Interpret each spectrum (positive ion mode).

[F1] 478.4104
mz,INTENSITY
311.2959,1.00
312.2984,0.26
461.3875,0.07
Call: Composition C26H56NO6+; not identified further. Much of the strong signal is not assigned to this ion. Eluted at 8.2 min.

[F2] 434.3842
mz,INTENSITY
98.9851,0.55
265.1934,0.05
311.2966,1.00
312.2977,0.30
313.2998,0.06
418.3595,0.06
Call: Composition C24H52NO5+; not identified further. Much of the strong signal is not assigned to this ion. Eluted at 8.2 min.

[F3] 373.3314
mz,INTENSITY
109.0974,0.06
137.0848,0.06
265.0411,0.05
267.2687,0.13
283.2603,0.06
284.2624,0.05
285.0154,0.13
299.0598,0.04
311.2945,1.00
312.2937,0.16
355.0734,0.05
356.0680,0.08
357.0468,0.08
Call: Likely formula C22H44O4 ([M+H]+, ion C22H45O4+). This scan alone may not settle the call. Estimated probability 0.83. Eluted at 8.2 min.
Possible structures for C22H44O4 [M+H]+ (probability): 2-(2-hydroxyethoxy)ethyl octadecanoate, CCCCCCCCCCCCCCCCCC(=O)OCCOCCO (0.31); 2-(2-hydroxyethoxy)ethyl 16-methylheptadecanoate, CC(C)CCCCCCCCCCCCCCC(=O)OCCOCCO (0.06); 2-(2-hydroxyethoxy)ethyl 2-octyldecanoate, CCCCCCCCC(CCCCCCCC)C(=O)OCCOCCO (0.05); other (0.58)
Peak assignments: 311.2945: C20H39O2+ (loss of C2H6O2); 267.2687: C18H35O+

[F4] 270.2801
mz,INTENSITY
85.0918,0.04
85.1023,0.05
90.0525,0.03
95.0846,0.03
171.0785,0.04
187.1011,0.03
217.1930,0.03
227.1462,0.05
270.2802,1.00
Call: Best ion formula, uncertain: C17H36NO+. This scan alone may not settle the call. Eluted at 8.2 min.

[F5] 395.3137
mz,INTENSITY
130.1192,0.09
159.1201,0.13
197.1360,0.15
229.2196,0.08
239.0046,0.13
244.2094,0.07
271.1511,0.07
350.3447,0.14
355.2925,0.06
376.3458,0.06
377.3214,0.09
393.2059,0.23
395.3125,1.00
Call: Best ion formula, uncertain: C24H43O4+. This scan alone may not settle the call. Eluted at 8.2 min.

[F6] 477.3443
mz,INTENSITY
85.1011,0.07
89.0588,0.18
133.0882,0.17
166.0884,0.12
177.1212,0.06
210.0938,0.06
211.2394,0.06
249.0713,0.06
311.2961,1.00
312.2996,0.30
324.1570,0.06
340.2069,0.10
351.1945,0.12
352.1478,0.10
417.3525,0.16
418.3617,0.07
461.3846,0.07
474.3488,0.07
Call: Best ion formula, uncertain: C25H49O8+. This scan alone may not settle the call. Eluted at 8.3 min.

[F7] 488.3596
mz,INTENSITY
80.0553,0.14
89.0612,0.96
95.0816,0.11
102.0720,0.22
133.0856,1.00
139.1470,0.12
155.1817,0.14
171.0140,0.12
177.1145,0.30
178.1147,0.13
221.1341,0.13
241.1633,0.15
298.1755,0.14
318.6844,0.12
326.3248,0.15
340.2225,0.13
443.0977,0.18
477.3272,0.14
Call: Best ion formula, uncertain: C26H50NO7+. This scan alone may not settle the call. Eluted at 8.3 min.

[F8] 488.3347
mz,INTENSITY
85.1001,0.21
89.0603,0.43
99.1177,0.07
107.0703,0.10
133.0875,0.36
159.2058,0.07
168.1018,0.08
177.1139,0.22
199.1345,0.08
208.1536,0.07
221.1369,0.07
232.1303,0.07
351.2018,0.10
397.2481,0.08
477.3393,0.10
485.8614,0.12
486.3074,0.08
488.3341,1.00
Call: Low-mass fragments fit 107.0703 C4H11O3+, 89.0603 C4H9O2+, 85.1001 C6H13+. Commonly read as 89.0603 (polyethylene glycol unit), though other structures fit. Eluted at 8.3 min.

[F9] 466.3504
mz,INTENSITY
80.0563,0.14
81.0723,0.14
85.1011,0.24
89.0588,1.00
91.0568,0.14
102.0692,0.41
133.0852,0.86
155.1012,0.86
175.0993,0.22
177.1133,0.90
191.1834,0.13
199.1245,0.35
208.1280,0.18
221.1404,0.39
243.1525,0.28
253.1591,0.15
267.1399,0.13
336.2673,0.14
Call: Best ion formula, uncertain: C27H48NO5+. This scan alone may not settle the call. Estimated probability 0.75. Eluted at 8.3 min.
Peak assignments: 336.2673: C24H34N+; 253.1591: C18H21O+; 175.0993: C11H13NO+•; 85.1011: C6H13+

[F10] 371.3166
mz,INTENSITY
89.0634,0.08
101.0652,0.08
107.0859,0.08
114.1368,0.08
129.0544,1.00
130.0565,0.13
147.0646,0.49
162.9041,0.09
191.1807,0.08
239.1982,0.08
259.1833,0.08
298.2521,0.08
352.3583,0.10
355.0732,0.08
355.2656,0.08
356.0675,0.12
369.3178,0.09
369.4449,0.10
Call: Best ion formula, uncertain: C22H43O4+. Estimated probability 0.82. Eluted at 8.3 min.
Peak assignments: 147.0646: C6H11O4+; 129.0544: C6H9O3+; 107.0859: C8H11+

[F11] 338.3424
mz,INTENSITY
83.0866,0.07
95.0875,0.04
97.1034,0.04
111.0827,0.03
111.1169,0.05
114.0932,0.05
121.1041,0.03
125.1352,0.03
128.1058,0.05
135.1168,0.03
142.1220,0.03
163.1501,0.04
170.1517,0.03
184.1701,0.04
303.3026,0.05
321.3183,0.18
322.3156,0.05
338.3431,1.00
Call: Composition C22H44NO+; not identified further. Eluted at 8.4 min.

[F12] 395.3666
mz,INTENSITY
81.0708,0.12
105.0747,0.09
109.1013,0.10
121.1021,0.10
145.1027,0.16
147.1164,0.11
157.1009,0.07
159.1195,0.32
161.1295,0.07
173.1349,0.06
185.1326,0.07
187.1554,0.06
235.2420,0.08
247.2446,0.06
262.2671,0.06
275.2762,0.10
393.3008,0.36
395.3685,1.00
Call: Best ion formula, uncertain: C29H47+. Eluted at 8.4 min.

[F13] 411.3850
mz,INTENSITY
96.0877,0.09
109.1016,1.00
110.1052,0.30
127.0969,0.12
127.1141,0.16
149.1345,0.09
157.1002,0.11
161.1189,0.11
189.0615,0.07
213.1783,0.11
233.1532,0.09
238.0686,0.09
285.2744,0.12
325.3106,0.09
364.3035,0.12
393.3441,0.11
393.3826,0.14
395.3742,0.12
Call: Composition C26H51O3+; not identified further. This scan alone may not settle the call. Much of the strong signal is not assigned to this ion. Eluted at 8.4 min.

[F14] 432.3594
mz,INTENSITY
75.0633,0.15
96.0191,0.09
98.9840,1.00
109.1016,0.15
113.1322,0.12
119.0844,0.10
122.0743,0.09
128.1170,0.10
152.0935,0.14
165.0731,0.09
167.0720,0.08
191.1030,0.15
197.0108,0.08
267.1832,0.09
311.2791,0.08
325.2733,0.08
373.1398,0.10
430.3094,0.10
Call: Low-mass fragments fit 128.1170 C6H14N3+, 119.0844 C9H11+, 113.1322 C8H17+, 109.1016 C8H13+. Eluted at 8.4 min.

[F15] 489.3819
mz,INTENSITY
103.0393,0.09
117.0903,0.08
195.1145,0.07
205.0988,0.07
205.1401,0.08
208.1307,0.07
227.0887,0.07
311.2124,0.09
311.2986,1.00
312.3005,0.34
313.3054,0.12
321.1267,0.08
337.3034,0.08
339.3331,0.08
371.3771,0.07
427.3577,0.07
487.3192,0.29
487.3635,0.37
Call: Best ion formula, uncertain: C27H53O7+. This scan alone may not settle the call. Eluted at 8.5 min.

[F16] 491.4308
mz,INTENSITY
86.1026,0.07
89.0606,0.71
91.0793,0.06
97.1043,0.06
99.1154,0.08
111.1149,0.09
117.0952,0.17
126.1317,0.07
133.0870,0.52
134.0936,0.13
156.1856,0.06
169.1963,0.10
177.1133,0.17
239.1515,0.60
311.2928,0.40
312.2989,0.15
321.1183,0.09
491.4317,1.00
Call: Composition C28H59O6+; not identified further. This scan alone may not settle the call. Eluted at 8.5 min.

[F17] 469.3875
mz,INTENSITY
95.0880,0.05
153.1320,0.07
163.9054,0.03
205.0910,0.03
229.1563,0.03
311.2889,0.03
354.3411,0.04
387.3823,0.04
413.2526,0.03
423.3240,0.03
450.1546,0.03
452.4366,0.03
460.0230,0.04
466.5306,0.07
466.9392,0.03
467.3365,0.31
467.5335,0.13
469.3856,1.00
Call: Best ion formula, uncertain: C26H54NaO5+. This ion alone may not settle the call. Eluted at 8.5 min.

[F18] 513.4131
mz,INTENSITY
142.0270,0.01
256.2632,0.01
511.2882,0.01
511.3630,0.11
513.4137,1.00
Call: Best ion formula, uncertain: C28H58NaO6+. This ion alone may not settle the call. Eluted at 8.5 min.

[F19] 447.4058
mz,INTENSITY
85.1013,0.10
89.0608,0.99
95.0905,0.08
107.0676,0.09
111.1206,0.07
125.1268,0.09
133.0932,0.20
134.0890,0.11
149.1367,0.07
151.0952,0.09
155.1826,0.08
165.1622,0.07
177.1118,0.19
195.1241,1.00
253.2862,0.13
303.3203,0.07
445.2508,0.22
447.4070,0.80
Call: Low-mass fragments fit 85.1013 C6H13+. Eluted at 8.5 min.

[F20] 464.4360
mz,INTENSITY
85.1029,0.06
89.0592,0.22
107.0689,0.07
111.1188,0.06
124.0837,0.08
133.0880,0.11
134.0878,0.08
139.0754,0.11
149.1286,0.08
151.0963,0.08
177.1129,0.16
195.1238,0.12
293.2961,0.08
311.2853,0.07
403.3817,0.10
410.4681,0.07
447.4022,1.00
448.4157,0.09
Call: Low-mass fragments fit 89.0592 C4H9O2+. Commonly read as 89.0592 (polyethylene glycol unit), though other structures fit. Eluted at 8.5 min.

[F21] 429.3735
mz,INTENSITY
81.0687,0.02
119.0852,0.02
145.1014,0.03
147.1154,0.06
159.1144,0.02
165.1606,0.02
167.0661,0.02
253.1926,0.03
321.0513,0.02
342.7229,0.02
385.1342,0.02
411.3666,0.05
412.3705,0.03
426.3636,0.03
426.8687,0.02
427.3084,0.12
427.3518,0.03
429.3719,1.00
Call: Best ion formula, uncertain: C29H49O2+. Eluted at 8.5 min.

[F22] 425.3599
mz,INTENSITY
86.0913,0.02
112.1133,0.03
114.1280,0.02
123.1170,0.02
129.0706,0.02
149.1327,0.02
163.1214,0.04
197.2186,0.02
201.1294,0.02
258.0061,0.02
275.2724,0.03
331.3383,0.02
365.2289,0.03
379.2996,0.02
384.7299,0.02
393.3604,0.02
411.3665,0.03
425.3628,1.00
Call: Best ion formula, uncertain: C26H49O4+. This scan alone may not settle the call. Eluted at 8.6 min.

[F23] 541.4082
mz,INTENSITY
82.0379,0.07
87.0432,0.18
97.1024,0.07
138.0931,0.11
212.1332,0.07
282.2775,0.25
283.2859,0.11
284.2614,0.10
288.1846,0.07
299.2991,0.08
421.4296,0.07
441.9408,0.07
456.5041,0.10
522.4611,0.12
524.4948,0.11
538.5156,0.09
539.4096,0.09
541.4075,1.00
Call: Low-mass fragments fit 87.0432 C4H7O2+. Eluted at 8.6 min.

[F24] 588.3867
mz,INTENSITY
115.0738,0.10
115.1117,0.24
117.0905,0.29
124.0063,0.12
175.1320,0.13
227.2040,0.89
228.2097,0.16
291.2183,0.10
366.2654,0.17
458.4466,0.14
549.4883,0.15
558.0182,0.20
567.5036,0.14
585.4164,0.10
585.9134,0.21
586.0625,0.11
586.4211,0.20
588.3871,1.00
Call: No confident match or formula. Eluted at 8.6 min.

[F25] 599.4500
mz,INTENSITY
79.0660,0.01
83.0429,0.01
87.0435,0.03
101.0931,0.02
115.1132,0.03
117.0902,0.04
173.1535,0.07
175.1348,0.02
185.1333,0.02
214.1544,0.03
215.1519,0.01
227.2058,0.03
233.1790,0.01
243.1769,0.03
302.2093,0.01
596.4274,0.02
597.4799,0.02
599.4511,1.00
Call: Best ion formula, uncertain: C34H63O8+. This scan alone may not settle the call. Eluted at 8.6 min.

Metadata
Organism: Homo sapiens
Mass spectrometer: maXis
Study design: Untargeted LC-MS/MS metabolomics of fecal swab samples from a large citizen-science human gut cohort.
Clinical group: healthy
Material: feces
Extract: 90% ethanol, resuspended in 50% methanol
Title: AmericanGut3K dataset
Repository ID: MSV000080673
